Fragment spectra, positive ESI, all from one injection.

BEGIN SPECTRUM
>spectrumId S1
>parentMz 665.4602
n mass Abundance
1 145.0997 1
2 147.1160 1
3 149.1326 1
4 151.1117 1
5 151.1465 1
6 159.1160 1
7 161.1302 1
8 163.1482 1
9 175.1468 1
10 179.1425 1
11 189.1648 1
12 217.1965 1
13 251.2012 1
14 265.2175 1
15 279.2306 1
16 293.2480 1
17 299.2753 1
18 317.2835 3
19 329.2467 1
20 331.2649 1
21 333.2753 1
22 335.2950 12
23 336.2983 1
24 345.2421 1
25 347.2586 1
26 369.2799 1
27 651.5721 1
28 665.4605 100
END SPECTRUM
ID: Small ions: 151.1117 C10H15O+. Retention 313 s.

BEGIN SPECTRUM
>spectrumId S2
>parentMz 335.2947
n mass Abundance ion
1 145.1007 11
2 147.1160 38
3 149.0935 6
4 149.1326 33
5 151.1102 7
6 151.1478 32 C11H19+
7 153.1265 8 C10H17O+
8 159.1156 11
9 161.1318 28
10 163.1476 16
11 165.1266 11 C11H17O+
12 165.1642 11 C12H21+
13 173.1326 9 C13H17+
14 175.1481 14 C13H19+
15 179.1449 6
16 179.1800 6 C13H23+
17 189.1644 14 C14H21+
18 195.1387 9
19 201.1647 8
20 203.1812 8
21 209.1519 7
22 217.1950 7 C16H25+
23 251.2003 7 C16H27O2+ loss of C6H12
24 279.2329 11
25 293.2478 7 C19H33O2+ loss of C3H6
26 299.2752 6
27 317.2822 22
28 335.2939 100 C22H39O2+ precursor
END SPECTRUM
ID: A weak lead: FA 22:3, C22H38O2, [M+H]+. (p = 0.55). Retention 315 s.

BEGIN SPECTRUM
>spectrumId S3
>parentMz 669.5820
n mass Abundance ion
1 147.1160 8
2 149.1319 8
3 151.1478 9 C11H19+
4 161.1316 6
5 163.1472 4
6 165.1268 4 C11H17O+
7 165.1636 5 C12H21+
8 175.1486 5 C13H19+
9 189.1634 4 C14H21+
10 251.2013 4
11 265.2166 6 C17H29O2+
12 279.2328 6
13 293.2470 5 C19H33O2+
14 317.2839 18 C22H37O+
15 318.2882 4
16 333.2795 4
17 335.2949 100 C22H39O2+
18 336.2977 24
19 651.5726 4
20 669.5831 25 C44H77O4+ precursor
END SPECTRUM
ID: Tentative composition C44H77O4+. Class: Fatty Acyls. (p = 0.83). Retention 316 s.

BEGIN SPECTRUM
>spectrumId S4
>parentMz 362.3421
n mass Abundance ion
1 145.1008 15
2 147.1164 46
3 149.0967 14 C10H13O+
4 149.1317 56
5 151.1112 17 C10H15O+
6 151.1468 21
7 156.1381 73 C9H18NO+
8 159.1171 25
9 161.1324 35
10 163.1455 22
11 168.1355 16
12 170.1540 50 C10H20NO+
13 173.1314 22 C13H17+
14 184.1703 35 C11H22NO+
15 198.1847 37 C12H24NO+
16 212.2003 34 C13H26NO+
17 226.2175 42
18 235.2058 32 C16H27O+
19 240.2320 32 C15H30NO+
20 245.2278 13
21 254.2471 50 C16H32NO+
22 263.2367 100 C18H31O+ loss of C6H13N
23 268.2642 19
24 280.2609 22
25 282.2812 16
26 291.2315 61
27 317.2849 54
28 362.3438 46 C24H44NO+ precursor
END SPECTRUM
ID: Ion C24H44NO+, likely [M+H]+ of C24H43NO; structure open. (p = 0.74). Retention 316 s.

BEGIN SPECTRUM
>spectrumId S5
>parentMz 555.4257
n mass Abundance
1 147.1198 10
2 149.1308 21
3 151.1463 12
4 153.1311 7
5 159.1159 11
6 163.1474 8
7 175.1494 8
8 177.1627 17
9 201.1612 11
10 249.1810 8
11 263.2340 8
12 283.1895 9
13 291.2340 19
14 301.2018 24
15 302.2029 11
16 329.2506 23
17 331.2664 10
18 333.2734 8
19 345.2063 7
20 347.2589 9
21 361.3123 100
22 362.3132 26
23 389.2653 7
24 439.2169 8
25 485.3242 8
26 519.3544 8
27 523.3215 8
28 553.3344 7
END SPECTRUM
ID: No confident match or formula. Retention 317 s.

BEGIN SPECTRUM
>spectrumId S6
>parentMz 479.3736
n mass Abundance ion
1 145.1021 10
2 147.1159 5
3 149.1302 17
4 153.1234 9
5 159.1202 5
6 163.1511 10
7 175.1488 7 C13H19+
8 177.1620 5
9 193.1217 5 C12H17O2+
10 235.2060 100 C16H27O+
11 236.2052 16
12 245.2274 5
13 251.1628 7
14 263.2373 9 C18H31O+
15 273.1856 6
16 277.2160 6 C18H29O2+
17 291.2333 26
18 292.2390 16 C19H32O2+•
19 331.2347 6
20 332.2660 6
21 445.3261 13
22 476.3498 6
23 477.2970 8
24 477.3510 9
END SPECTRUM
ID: Composition C29H51O5+; not identified further. A better scan would help confirm this. (p = 0.92). Retention 317 s.

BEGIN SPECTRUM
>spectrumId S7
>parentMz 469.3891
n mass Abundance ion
1 147.1174 17
2 149.1319 38
3 150.1345 10
4 151.1110 15 C10H15O+
5 151.1480 19 C11H19+
6 153.1270 11 C10H17O+
7 155.1043 6
8 159.1199 6
9 161.1335 10
10 163.1469 16
11 165.1649 10
12 175.1479 100 C13H19+
13 176.1509 17
14 177.1653 11
15 181.1609 9
16 193.1591 56 C13H21O+
17 194.1613 7
18 205.1952 32 C15H25+
19 211.1695 20 C13H23O2+
20 223.2053 28 C15H27O+
21 229.1796 13 C13H25O3+
22 273.1826 6
23 361.3137 13
24 362.3068 6
25 387.3639 7
26 397.3499 7
27 415.3577 12 C28H47O2+ loss of 3 H2O
28 433.3694 8
END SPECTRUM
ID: Tentative composition C28H53O5+. (p = 0.76). Retention 318 s.

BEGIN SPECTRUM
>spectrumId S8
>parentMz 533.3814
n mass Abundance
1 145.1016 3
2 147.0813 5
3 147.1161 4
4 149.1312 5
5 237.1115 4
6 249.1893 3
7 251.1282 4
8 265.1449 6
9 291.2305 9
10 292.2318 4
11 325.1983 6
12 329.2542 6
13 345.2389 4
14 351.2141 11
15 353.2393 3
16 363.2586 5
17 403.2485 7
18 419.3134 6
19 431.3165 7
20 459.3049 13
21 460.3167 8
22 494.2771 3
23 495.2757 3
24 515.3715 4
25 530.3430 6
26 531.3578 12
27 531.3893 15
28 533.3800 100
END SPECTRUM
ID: Composition C30H54NaO6+; not identified further. Another ion of the same compound would help confirm this. Retention 319 s.

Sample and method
Instrument: maXis
Study design: Synthetic mixtures of acyl esters were made by esterification with fatty acids of different chain lengths and analysed by LC-MS/MS to create reference MS/MS spectra. These spectra support reverse metabolomics searches of public data. No biological comparison is designed.
Sample: run type: standard; method: LC-MS/MS, maXis Q-ToF, positive mode; material: synthetic acyl ester mixture with fatty acid C22:3
Study: Synthetic mixtures of acyl esters
Keywords: acyl esters, lipid
